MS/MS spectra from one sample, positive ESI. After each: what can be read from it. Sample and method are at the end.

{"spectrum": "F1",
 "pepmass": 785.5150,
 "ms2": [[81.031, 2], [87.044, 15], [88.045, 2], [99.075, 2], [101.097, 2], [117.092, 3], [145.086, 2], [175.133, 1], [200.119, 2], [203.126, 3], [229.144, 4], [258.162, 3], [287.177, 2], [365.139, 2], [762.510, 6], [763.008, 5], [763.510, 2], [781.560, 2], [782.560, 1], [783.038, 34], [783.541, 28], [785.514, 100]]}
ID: Low-mass fragments fit 145.086 C7H13O3+, 87.044 C4H7O2+. No confident formula. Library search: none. It comes off at 8.9 min.

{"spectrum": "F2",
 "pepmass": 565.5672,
 "ms2": [[186.122, 3], [281.295, 9, "C18H37N2+"], [282.279, 65, "C18H36NO+"], [283.281, 11], [299.306, 13, "C18H39N2O+"], [300.306, 3], [309.325, 13, "C20H41N2+"], [310.310, 57, "C20H40NO+"], [311.313, 14], [327.336, 15, "C20H43N2O+"], [328.341, 3], [565.566, 100, "precursor"]]}
ID: Likely N-[2-(hexadecanoylamino)ethyl]octadecanamide, CCCCCCCCCCCCCCCCCC(=O)NCCNC(=O)CCCCCCCCCCCCCCC or a close isomer (C36H72N2O2, [M+H]+). Class: Fatty Acyls. It comes off at 9.0 min.
Structure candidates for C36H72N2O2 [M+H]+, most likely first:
  73% N-[2-(hexadecanoylamino)ethyl]octadecanamide, CCCCCCCCCCCCCCCCCC(=O)NCCNC(=O)CCCCCCCCCCCCCCC
  27% none of these

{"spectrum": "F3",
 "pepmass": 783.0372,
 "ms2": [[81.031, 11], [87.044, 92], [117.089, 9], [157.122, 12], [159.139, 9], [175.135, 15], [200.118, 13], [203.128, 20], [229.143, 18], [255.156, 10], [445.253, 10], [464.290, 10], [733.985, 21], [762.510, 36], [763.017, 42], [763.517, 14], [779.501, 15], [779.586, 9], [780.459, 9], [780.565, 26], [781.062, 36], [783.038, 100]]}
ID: Low-mass fragments fit 157.122 C9H17O2+, 87.044 C4H7O2+. No confident formula. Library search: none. It comes off at 8.9 min.

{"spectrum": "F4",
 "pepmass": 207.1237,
 "ms2": [[83.062, 10], [84.056, 3], [101.060, 3], [124.091, 17], [148.088, 29], [149.058, 4], [149.091, 6], [151.093, 3], [165.112, 82, "C8H13N4+ (loss of C2H2O)"], [166.097, 21, "C8H12N3O+ (loss of C2H3N)"], [207.124, 100, "precursor"]]}
ID: Ion C10H15N4O+, likely [M+H]+ of C10H14N4O; structure open. A better scan would help confirm this. It comes off at 8.9 min.

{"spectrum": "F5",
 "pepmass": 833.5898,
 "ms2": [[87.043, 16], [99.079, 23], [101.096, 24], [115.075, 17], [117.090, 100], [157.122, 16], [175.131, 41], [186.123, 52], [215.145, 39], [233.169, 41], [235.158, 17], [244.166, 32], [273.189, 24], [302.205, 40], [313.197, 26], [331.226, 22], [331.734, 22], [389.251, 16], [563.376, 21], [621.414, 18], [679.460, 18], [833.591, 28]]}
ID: Low-mass fragments fit 157.122 C9H17O2+, 115.075 C6H11O2+, 101.096 C6H13O+. No confident formula. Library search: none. It comes off at 8.9 min.

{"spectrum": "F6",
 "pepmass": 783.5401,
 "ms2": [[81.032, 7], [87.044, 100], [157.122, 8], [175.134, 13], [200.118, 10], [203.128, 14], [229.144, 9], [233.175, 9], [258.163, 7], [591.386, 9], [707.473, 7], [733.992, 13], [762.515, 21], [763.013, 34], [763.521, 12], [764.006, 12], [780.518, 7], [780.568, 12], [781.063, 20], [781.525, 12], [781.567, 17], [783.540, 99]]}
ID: Low-mass fragments fit 157.122 C9H17O2+, 87.044 C4H7O2+. No confident formula. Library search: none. It comes off at 8.9 min.

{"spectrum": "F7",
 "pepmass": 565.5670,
 "ms2": [[81.031, 5], [99.080, 3, "C6H11O+"], [117.092, 7], [185.115, 3], [186.126, 3], [215.145, 3], [244.168, 3], [281.294, 11, "C18H37N2+"], [282.279, 69, "C18H36NO+"], [283.282, 15], [284.297, 3], [299.305, 15, "C18H39N2O+"], [300.310, 5], [309.326, 14, "C20H41N2+"], [310.311, 62, "C20H40NO+"], [311.314, 9], [327.334, 17], [438.293, 3], [447.291, 3], [563.395, 3], [563.427, 3], [565.567, 100, "precursor"]]}
ID: Likely N-[2-(hexadecanoylamino)ethyl]octadecanamide, CCCCCCCCCCCCCCCCCC(=O)NCCNC(=O)CCCCCCCCCCCCCCC or a close isomer (C36H72N2O2, [M+H]+). Class: Fatty Acyls. A better scan would help confirm this. It comes off at 9.0 min.
Structure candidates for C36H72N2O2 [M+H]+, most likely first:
  71% N-[2-(hexadecanoylamino)ethyl]octadecanamide, CCCCCCCCCCCCCCCCCC(=O)NCCNC(=O)CCCCCCCCCCCCCCC
  29% none of these

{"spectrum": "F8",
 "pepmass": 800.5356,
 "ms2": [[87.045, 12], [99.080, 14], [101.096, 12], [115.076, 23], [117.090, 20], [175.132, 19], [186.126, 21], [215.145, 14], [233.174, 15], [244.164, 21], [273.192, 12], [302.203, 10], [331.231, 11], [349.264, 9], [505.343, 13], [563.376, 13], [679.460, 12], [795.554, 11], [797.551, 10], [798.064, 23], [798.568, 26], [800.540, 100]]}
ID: Low-mass fragments fit 115.076 C6H11O2+, 101.096 C6H13O+, 99.080 C6H11O+. No confident formula. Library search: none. It comes off at 8.8 min.

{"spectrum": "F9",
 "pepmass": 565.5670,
 "ms2": [[81.031, 2], [244.167, 3], [281.295, 14, "C18H37N2+"], [282.279, 72, "C18H36NO+"], [283.282, 13], [299.304, 16], [300.311, 3], [309.327, 10, "C20H41N2+"], [310.311, 67, "C20H40NO+"], [311.314, 17], [327.337, 17, "C20H43N2O+"], [328.344, 4], [565.566, 100, "precursor"]]}
ID: Likely N-[2-(hexadecanoylamino)ethyl]octadecanamide, CCCCCCCCCCCCCCCCCC(=O)NCCNC(=O)CCCCCCCCCCCCCCC or a close isomer (C36H72N2O2, [M+H]+). Class: Fatty Acyls. It comes off at 9.0 min.
Structure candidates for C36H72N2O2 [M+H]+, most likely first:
  72% N-[2-(hexadecanoylamino)ethyl]octadecanamide, CCCCCCCCCCCCCCCCCC(=O)NCCNC(=O)CCCCCCCCCCCCCCC
  28% none of these

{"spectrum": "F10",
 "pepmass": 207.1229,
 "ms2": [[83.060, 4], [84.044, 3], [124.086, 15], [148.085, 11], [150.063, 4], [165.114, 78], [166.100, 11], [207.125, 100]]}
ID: Low-mass fragments fit 165.114 C8H13N4+, 83.060 C4H7N2+. No confident formula. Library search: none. It comes off at 9.0 min.

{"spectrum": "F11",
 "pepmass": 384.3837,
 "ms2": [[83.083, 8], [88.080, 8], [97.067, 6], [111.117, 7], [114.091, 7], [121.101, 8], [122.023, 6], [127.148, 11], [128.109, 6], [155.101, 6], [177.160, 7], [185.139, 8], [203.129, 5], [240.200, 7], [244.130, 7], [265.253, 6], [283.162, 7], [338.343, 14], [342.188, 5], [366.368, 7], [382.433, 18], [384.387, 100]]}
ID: Low-mass fragments fit 127.148 C9H19+, 121.101 C9H13+, 114.091 C6H12NO+. No confident formula. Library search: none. It comes off at 9.0 min.

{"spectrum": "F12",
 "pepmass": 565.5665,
 "ms2": [[81.031, 4], [117.090, 3, "C6H13O2+"], [186.124, 4], [244.162, 3], [281.294, 12, "C18H37N2+"], [282.279, 68, "C18H36NO+"], [283.282, 11], [299.305, 15, "C18H39N2O+"], [300.309, 3], [302.213, 2], [309.327, 8, "C20H41N2+"], [310.310, 58, "C20H40NO+"], [311.312, 14], [327.337, 13, "C20H43N2O+"], [328.341, 3], [563.373, 3], [565.566, 100, "precursor"]]}
ID: Likely N-[2-(hexadecanoylamino)ethyl]octadecanamide, CCCCCCCCCCCCCCCCCC(=O)NCCNC(=O)CCCCCCCCCCCCCCC or a close isomer (C36H72N2O2, [M+H]+). It comes off at 9.0 min.
Structure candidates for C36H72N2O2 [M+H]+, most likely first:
  72% N-[2-(hexadecanoylamino)ethyl]octadecanamide, CCCCCCCCCCCCCCCCCC(=O)NCCNC(=O)CCCCCCCCCCCCCCC
  28% none of these

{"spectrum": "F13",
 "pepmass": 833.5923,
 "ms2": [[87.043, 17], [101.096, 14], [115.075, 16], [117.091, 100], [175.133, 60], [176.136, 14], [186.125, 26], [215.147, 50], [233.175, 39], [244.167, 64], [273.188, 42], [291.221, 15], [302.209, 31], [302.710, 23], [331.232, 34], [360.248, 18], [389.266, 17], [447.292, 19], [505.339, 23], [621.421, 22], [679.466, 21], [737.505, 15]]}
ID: Low-mass fragments fit 117.091 C6H13O2+, 101.096 C6H13O+. No confident formula. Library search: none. It comes off at 8.9 min.

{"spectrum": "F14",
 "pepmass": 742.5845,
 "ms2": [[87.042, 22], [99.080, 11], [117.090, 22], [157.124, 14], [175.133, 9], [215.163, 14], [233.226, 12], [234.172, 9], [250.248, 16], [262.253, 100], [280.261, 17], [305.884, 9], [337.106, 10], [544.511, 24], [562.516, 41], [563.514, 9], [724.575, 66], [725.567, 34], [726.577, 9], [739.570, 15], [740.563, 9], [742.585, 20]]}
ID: Ion C42H80NO9+, likely [M+H]+ of C42H79NO9; structure open. It comes off at 9.1 min.

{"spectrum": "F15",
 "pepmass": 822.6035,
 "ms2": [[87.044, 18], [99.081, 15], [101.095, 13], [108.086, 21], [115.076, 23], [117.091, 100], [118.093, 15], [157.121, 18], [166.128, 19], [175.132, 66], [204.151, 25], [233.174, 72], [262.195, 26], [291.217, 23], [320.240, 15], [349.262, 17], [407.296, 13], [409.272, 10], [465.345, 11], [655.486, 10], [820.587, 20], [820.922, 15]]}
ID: Low-mass fragments fit 117.091 C6H13O2+, 99.081 C6H11O+, 87.044 C4H7O2+. No confident formula. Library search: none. It comes off at 9.0 min.

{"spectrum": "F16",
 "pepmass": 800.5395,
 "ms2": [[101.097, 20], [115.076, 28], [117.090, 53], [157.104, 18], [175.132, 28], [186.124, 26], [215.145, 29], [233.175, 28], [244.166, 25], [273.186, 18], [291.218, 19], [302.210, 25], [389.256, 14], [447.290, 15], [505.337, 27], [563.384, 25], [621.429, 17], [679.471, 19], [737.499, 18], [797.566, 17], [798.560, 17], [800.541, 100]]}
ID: Tentative composition C43H79NO10P+. A better scan would help confirm this. It comes off at 8.8 min.

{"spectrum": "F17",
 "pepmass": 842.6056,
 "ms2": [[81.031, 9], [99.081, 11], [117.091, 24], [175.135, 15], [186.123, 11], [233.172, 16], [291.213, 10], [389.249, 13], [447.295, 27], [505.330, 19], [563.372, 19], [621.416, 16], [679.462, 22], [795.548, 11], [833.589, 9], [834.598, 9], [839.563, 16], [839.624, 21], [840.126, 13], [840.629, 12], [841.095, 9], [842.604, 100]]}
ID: Low-mass fragments fit 117.091 C6H13O2+. No confident formula. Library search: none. It comes off at 8.9 min.

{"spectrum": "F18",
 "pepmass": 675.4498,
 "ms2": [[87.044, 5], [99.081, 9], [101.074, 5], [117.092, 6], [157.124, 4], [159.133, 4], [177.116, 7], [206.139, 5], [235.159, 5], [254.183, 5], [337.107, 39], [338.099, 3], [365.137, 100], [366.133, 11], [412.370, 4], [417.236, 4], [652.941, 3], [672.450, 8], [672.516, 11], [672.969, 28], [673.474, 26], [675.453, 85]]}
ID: Low-mass fragments fit 99.081 C6H11O+, 87.044 C4H7O2+. No confident formula. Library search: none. It comes off at 8.8 min.

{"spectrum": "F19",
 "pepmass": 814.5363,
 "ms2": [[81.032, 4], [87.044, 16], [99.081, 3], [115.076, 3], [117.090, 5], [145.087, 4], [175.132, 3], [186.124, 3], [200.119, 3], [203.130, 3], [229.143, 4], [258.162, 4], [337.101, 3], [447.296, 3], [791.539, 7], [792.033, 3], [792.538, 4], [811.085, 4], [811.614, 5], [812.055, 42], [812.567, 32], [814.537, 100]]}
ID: Low-mass fragments fit 115.076 C6H11O2+, 87.044 C4H7O2+. No confident formula. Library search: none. It comes off at 9.0 min.

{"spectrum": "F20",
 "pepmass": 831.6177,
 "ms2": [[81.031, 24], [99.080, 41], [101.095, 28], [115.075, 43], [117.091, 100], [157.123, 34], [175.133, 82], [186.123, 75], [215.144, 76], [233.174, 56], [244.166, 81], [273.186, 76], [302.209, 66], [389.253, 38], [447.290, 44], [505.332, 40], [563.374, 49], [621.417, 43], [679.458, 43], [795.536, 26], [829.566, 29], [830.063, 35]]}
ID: Low-mass fragments fit 117.091 C6H13O2+, 99.080 C6H11O+. No confident formula. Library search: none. It comes off at 9.0 min.

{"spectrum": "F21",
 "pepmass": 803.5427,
 "ms2": [[87.043, 100, "C4H7O2+"], [88.048, 7], [99.084, 11], [108.084, 8], [117.090, 31, "C6H13O2+"], [145.085, 15, "C7H13O3+"], [157.122, 19, "C9H17O2+"], [159.138, 14, "C9H19O2+"], [175.132, 21, "C9H19O3+"], [200.121, 30], [203.128, 20, "C10H19O4+"], [215.156, 7], [229.142, 29, "C12H21O4+"], [233.172, 13], [258.160, 12], [322.223, 7], [342.754, 8], [505.367, 7, "C34H49O3+"], [800.544, 11], [800.604, 9], [801.528, 14], [801.584, 20]]}
ID: Tentative composition C48H76NaO8+. A better scan would help confirm this. It comes off at 9.1 min.

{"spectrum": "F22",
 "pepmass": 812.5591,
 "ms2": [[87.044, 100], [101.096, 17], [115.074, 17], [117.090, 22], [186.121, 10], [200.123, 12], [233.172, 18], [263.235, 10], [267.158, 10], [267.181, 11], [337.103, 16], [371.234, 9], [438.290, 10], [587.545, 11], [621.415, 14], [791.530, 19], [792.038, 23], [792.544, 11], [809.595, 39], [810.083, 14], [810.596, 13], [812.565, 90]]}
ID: Low-mass fragments fit 101.096 C6H13O+, 87.044 C4H7O2+. No confident formula. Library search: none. It comes off at 9.0 min.

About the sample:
Source: Homo sapiens
Acquired on: maXis
Preparation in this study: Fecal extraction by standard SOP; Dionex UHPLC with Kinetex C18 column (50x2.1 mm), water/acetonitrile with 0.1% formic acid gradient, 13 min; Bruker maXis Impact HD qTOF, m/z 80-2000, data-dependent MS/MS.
Material: feces
Dataset: Danone fermentation study
